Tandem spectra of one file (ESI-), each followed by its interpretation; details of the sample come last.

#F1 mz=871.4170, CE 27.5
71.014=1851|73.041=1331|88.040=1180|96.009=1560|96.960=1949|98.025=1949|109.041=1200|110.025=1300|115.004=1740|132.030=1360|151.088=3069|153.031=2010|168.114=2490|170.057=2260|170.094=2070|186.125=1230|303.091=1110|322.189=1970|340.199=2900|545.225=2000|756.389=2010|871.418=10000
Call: Fragments with one fitting formula: 170.094 C7H12N3O2-, 170.057 C6H8N3O3-, 168.114 C8H14N3O-, 153.031 C6H5N2O3-, 151.088 C8H11N2O-, 115.004 C4H3O4-, 110.025 C5H4NO2-, 109.041 C5H5N2O-, 98.025 C4H4NO2-, 96.009 C4H2NO2-, 88.040 C3H6NO2-, 73.041 C2H5N2O-, 71.014 C3H3O2-.

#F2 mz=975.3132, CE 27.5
71.014=2310 (C3H3O2-)|73.029=3259 (C3H5O2-)|83.014=870 (C4H3O2-)|89.024=1740 (C3H5O3-)|99.045=3831 (C5H7O2-)|101.024=3840 (C4H5O3-)|113.024=1520 (C5H5O3-)|119.035=1190 (C4H7O4-)|123.045=1190 (C7H7O2-)|125.024=3279 (C6H5O3-)|143.035=610 (C6H7O4-)|149.046=680 (C5H9O5-)|161.046=1379 (C6H9O5-)|161.061=780 (C10H9O2-)|179.056=1360 (C6H11O6-)|219.103=560 (C13H15O3-)|283.061=1479 (C16H11O5-)|311.057=2050 (C17H11O6-)|399.166=1390 (C19H27O9-)|431.097=1410|441.176=560 (C21H29O10-)|543.208=10000 (C25H35O13-)
Call: Tentative composition C46H55O23-.

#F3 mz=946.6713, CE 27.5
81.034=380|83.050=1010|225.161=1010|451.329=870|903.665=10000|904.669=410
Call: Precursor loses HNCO to 903.665. Fragments with one fitting formula: 83.050 C5H7O-.

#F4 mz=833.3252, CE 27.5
59.014=360|73.029=910 (C3H5O2-)|190.051=1160 (C10H8NO3-)|198.093=610 (C13H12NO-)|226.075=520|229.098=720 (C13H13N2O2-)|241.098=5762 (C14H13N2O2-)|283.109=840 (C16H15N2O3-)|315.135=10000 (C17H19N2O4-)|316.138=520|337.120=380|517.183=3989 (C25H29N2O10-)|518.188=530
Call: Tentative composition C42H49N4O14-.

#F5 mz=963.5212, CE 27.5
78.959=2661 (O3P-)|152.996=4021 (C3H6O5P-)|171.006=1080 (C3H8O6P-)|245.043=5132 (C6H14O8P-)|253.217=2220 (C16H29O2-)|481.257=10000 (C22H42O9P-)
Call: Tentative composition C44H85O18P2-. Likely class: Glycerophospholipids.

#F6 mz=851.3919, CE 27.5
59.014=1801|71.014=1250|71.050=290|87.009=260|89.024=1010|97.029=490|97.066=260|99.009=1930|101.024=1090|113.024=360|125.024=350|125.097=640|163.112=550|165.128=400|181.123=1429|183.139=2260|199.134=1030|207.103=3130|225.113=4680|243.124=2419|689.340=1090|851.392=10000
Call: Precursor loses C6H10O5 to 689.340. Fragments with one fitting formula: 165.128 C11H17O-, 125.097 C8H13O-, 113.024 C5H5O3-, 101.024 C4H5O3-, 99.009 C4H3O3-, 97.066 C6H9O-, 97.029 C5H5O2-, 89.024 C3H5O3-, 87.009 C3H3O3-, 71.050 C4H7O-, 71.014 C3H3O2-, 59.014 C2H3O2-. Often a marker: 89.024 (lactate); isomers are possible.

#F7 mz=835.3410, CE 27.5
59.014=3821 (C2H3O2-)|61.988=620|71.014=2111 (C3H3O2-)|89.024=1420 (C3H5O3-)|101.025=1200 (C4H5O3-)|113.024=660 (C5H5O3-)|122.061=890 (C7H8NO-)|134.061=2469 (C8H8NO-)|152.072=760 (C8H10NO2-)|213.103=590 (C13H13N2O-)|279.114=930 (C17H15N2O2-)|285.124=1340 (C16H17N2O3-)|293.093=1080 (C17H13N2O3-)|306.077=910|307.108=630 (C18H15N2O3-)|412.167=630 (C25H22N3O3-)|666.229=2571 (C33H36N3O12-)|712.275=1170|771.290=4180 (C40H43N4O12- loss of C2H8O2)|803.314=10000 (C41H47N4O13- loss of CH4O)|804.315=840|835.336=2360 (precursor)
Call: Tentative composition C42H51N4O14-.

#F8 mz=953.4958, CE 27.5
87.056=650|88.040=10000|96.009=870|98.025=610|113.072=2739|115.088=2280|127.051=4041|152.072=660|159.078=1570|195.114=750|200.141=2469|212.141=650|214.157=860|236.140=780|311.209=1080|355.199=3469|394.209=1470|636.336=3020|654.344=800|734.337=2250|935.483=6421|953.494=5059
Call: Fragments with one fitting formula: 159.078 C6H11N2O3-, 152.072 C8H10NO2-, 127.051 C5H7N2O2-, 115.088 C5H11N2O-, 113.072 C5H9N2O-, 98.025 C4H4NO2-, 96.009 C4H2NO2-, 88.040 C3H6NO2-, 87.056 C3H7N2O-.

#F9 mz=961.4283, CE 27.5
71.014=950 (C3H3O2-)|87.009=430 (C3H3O3-)|89.024=1140 (C3H5O3-)|97.066=330|99.045=1310 (C5H7O2-)|101.024=1090 (C4H5O3-)|107.050=810 (C7H7O-)|113.025=750 (C5H5O3-)|119.035=470 (C4H7O4-)|125.025=840 (C6H5O3-)|161.097=560 (C11H13O-)|161.133=420 (C12H17-)|187.113=1000 (C13H15O-)|189.092=430 (C12H13O2-)|205.124=440 (C13H17O2-)|207.103=430 (C12H15O3-)|223.134=4299 (C13H19O3-)|249.113=550 (C14H17O4-)|267.124=10000 (C14H19O5-)|387.201=690|429.175=9482|531.245=2939 (C25H39O12-)
Call: Tentative composition C45H69O22-. Likely class: Steroids and steroid derivatives.

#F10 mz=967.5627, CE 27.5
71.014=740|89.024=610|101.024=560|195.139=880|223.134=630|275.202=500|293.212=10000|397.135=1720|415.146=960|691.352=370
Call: Fragments with one fitting formula: 101.024 C4H5O3-, 89.024 C3H5O3-, 71.014 C3H3O2-.

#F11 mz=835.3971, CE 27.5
59.014=2700 (C2H3O2-)|61.988=550|71.014=1541 (C3H3O2-)|85.029=400 (C4H5O2-)|87.009=390|89.024=1180 (C3H5O3-)|101.024=1130 (C4H5O3-)|113.024=660 (C5H5O3-)|165.128=1290 (C11H17O-)|183.139=10000 (C11H19O2-)|227.130=690 (C12H19O4-)|791.408=410 (C38H63O17- loss of CO2)|835.397=9858 (precursor)
Call: Ion C39H63O19-, likely [M-H]- of C39H64O19; structure open.

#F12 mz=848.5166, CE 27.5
59.014=340|195.139=950 (C12H19O2-)|223.134=650 (C13H19O3-)|253.093=1440 (C9H17O8-)|275.202=690 (C18H27O2-)|293.212=10000 (C18H29O3-)
Call: Tentative composition C46H74NO13-.

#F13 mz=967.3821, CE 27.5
71.014=1390 (C3H3O2-)|85.029=350|89.024=890 (C3H5O3-)|101.024=800 (C4H5O3-)|113.024=460 (C5H5O3-)|120.082=340|122.061=800 (C7H8NO-)|134.061=2140 (C8H8NO-)|152.071=490 (C8H10NO2-)|239.119=340|251.082=640 (C15H11N2O2-)|264.090=360|265.098=670 (C16H13N2O2-)|277.097=370|279.113=840|773.302=1030|787.321=2200 (C41H47N4O12-)|805.330=10000|829.329=2581|847.339=720
Call: Ion C47H59N4O18-, likely [M-H]- of C47H60N4O18; structure open.

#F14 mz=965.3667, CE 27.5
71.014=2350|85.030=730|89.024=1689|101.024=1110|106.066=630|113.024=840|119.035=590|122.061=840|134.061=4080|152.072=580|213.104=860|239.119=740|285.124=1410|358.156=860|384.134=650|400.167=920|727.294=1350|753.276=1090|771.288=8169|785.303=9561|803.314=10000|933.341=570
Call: Precursor loses C6H10O5 to 803.314, C6H12O6 to 785.303. Fragments with one fitting formula: 152.072 C8H10NO2-, 122.061 C7H8NO-, 113.024 C5H5O3-, 106.066 C7H8N-, 101.024 C4H5O3-, 89.024 C3H5O3-, 85.030 C4H5O2-, 71.014 C3H3O2-. Often a marker: 89.024 (lactate); isomers are possible.

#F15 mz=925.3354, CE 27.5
71.014=1470 (C3H3O2-)|73.029=1990 (C3H5O2-)|83.014=620 (C4H3O2-)|89.024=980 (C3H5O3-)|99.045=6299 (C5H7O2-)|101.024=3311 (C4H5O3-)|113.024=1440 (C5H5O3-)|117.035=850 (C8H5O-)|119.035=650 (C4H7O4-)|123.045=1200 (C7H7O2-)|125.025=3030 (C6H5O3-)|143.035=750 (C6H7O4-)|149.045=580 (C5H9O5-)|161.046=2080 (C6H9O5-)|179.056=870 (C6H11O6-)|221.066=760 (C8H13O7-)|283.061=4829 (C16H11O5-)|311.056=7041 (C17H11O6-)|323.098=1080 (C12H19O10-)|341.066=970 (C18H13O7-)|431.098=7549 (C21H19O10-)|493.229=10000 (C22H37O12-)
Call: Tentative composition C43H57O22-.

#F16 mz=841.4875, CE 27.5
227.073=3313|266.091=3203|277.217=10000 (C18H29O2-)|289.322=3743|309.207=9375 (C18H29O4-)|345.996=3411|465.678=3301|551.414=3496
Call: Tentative composition C44H74O13P-.

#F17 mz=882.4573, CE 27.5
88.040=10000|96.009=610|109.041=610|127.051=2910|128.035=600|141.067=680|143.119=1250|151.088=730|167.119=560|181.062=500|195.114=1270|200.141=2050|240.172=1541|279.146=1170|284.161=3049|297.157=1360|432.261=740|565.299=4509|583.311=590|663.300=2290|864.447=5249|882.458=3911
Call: Precursor loses H2O to 864.447. Fragments with one fitting formula: 167.119 C9H15N2O-, 151.088 C8H11N2O-, 143.119 C7H15N2O-, 141.067 C6H9N2O2-, 128.035 C5H6NO3-, 127.051 C5H7N2O2-, 109.041 C5H5N2O-, 96.009 C4H2NO2-, 88.040 C3H6NO2-.

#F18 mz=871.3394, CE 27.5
137.024=1780 (C7H5O3-)|165.019=10000 (C8H5O4-)|166.027=810|179.035=1780 (C9H7O4-)|180.043=5391 (C9H8O4-•)|181.051=3149 (C9H9O4-)|194.058=620|195.066=6118 (C10H11O4-)|205.087=430 (C12H13O3-)|209.082=490 (C11H13O4-)|210.053=1020 (C10H10O5-•)|225.077=4231 (C11H13O5-)|389.161=1379 (C21H25O7-)|567.224=690 (C31H35O10-)|597.234=950 (C32H37O11-)|615.243=470|645.254=500 (C33H41O13-)|775.295=450
Call: Ion C44H55O18-, likely [M-H]- of C44H56O18; structure open.

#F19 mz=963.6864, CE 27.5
81.035=680 (C5H5O-)|83.050=1639 (C5H7O-)|225.161=1020 (C12H21N2O2-)|451.329=1030|903.665=10000 (C48H87N8O8- loss of C2H4O2)|904.668=650
Call: [M+CH3COO]- of C48H88N8O8; best candidate, uncertain: O=C1CCCCC(=O)NCCCCCCNC(=O)CCCCC(=O)NCCCCCCNC(=O)CCCCC(=O)NCCCCCCNC(=O)CCCCC(=O)NCCCCCCN1.
Chance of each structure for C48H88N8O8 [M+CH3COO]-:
- O=C1CCCCC(=O)NCCCCCCNC(=O)CCCCC(=O)NCCCCCCNC(=O)CCCCC(=O)NCCCCCCNC(=O)CCCCC(=O)NCCCCCCN1: 0.68
- something else: 0.32

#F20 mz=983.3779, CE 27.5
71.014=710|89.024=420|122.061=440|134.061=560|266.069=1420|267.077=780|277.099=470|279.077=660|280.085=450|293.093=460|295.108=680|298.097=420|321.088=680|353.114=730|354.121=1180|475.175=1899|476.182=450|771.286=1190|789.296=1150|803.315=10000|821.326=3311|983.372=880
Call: Precursor loses C6H10O5 to 821.326, C6H12O6 to 803.315. Fragments with one fitting formula: 71.014 C3H3O2-.

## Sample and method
Organism listed for the study: Pinellia ternata
MS platform: Q Exactive
Title: Reference metabolome of Pinellia ternata, several tissues, redundant spectra removed
